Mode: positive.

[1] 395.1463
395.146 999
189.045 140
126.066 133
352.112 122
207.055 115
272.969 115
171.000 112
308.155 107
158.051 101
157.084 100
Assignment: Composition C21H24NaO6+; not identified further. Another ion of the same compound would help confirm this. It comes off at 281 s.

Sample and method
Source given for the study: Homo sapiens
Mass spectrometer: maXis
Material: personal beauty product
Method: UPLC-Q-TOF maXis positive mode
Project: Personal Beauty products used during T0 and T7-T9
